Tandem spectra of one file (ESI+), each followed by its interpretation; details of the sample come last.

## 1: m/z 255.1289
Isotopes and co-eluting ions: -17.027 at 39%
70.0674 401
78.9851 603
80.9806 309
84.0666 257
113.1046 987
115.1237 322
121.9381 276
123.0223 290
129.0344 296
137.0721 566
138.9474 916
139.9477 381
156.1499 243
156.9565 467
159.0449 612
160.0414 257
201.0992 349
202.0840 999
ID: Formula: undetermined. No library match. Observed at 11.2 min. Collision energy 15.

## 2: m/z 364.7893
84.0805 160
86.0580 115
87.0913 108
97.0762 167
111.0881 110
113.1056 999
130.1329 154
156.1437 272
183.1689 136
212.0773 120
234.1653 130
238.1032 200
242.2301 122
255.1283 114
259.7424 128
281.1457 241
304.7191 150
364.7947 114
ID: Reads as multiply charged ion. This ion alone may not settle the call. Estimated probability 0.90. Observed at 11.2 min. Collision energy 15.

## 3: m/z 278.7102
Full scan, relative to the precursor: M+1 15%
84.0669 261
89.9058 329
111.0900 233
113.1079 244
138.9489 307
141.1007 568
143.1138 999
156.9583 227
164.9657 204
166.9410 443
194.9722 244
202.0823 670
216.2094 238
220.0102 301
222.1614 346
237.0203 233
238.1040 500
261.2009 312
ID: Formula: undetermined. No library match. Observed at 11.2 min. Collision energy 15.

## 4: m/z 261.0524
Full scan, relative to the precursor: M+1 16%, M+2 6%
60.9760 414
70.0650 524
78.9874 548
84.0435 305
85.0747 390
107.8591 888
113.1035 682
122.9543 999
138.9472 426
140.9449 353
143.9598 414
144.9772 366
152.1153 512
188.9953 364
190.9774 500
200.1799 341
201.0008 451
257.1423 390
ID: Formula: undetermined. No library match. Observed at 11.2 min. Collision energy 15.

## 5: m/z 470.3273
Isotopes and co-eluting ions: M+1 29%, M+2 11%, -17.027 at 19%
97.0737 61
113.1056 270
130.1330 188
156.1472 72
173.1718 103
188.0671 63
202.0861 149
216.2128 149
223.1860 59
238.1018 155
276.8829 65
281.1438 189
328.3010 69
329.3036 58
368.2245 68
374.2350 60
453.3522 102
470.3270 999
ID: Formula: undetermined. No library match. Observed at 11.3 min. Collision energy 15.

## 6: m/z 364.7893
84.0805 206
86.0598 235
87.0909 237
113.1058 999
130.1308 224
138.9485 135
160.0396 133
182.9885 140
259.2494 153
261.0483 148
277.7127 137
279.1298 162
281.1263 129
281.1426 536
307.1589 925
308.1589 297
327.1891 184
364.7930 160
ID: Reads as multiply charged ion. This ion alone may not settle the call. Estimated probability 0.90. Observed at 11.3 min. Collision energy 15.

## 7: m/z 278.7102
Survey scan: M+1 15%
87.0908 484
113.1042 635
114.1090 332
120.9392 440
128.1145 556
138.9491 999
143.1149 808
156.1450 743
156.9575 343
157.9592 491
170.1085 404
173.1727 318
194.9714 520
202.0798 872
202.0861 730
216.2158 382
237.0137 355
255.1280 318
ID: Formula: undetermined. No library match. Observed at 11.3 min. Collision energy 15.

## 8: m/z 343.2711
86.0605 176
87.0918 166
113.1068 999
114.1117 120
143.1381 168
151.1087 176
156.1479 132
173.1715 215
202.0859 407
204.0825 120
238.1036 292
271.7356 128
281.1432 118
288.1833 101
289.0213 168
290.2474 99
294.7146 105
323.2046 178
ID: Reads as multiply charged ion. This ion alone may not settle the call. Estimated probability 0.90. The spectrum may be mixed. Observed at 11.3 min. Collision energy 15.

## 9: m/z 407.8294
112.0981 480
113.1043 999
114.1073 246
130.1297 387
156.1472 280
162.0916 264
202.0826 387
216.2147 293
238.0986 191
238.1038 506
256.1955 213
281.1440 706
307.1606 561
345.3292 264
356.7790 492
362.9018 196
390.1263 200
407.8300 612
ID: Formula: undetermined. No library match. The spectrum may be mixed. Observed at 11.3 min. Collision energy 15.

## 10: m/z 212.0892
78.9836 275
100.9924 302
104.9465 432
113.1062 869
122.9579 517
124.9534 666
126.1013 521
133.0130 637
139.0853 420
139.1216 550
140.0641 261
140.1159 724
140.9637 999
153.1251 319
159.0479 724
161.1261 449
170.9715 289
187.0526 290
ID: Formula: undetermined. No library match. Observed at 11.3 min. Collision energy 15.

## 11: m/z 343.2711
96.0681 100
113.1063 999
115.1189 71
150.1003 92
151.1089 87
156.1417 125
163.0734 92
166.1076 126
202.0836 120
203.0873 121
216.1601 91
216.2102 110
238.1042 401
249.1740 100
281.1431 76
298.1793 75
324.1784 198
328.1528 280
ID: Reads as multiply charged ion. This ion alone may not settle the call. Estimated probability 0.90. The spectrum may be mixed. Observed at 11.3 min. Collision energy 15.

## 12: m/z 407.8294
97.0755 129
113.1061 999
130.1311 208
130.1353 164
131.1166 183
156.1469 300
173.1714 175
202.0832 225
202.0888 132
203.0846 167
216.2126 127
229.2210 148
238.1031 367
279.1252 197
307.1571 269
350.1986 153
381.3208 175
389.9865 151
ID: Formula: undetermined. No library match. The spectrum may be mixed. Observed at 11.3 min. Collision energy 15.

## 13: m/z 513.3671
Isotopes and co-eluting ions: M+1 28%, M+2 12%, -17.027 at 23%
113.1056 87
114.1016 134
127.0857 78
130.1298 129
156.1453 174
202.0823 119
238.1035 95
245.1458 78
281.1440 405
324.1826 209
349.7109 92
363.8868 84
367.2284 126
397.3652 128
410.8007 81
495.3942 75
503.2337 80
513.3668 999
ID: Formula: undetermined. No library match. Observed at 11.3 min. Collision energy 15.

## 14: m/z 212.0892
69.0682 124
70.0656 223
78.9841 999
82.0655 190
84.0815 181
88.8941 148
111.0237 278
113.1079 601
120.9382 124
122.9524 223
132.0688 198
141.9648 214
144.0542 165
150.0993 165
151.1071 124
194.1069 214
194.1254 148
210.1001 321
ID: Formula: undetermined. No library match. Observed at 11.3 min. Collision energy 15.

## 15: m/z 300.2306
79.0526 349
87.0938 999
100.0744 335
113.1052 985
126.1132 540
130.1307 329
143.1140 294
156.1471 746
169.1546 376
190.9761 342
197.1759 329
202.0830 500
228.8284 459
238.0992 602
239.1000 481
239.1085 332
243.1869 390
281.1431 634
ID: Reads as multiply charged ion. This ion alone may not settle the call. Estimated probability 0.90. The spectrum may be mixed. Observed at 11.3 min. Collision energy 15.

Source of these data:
MS platform: Waters SYNAPT G2-S
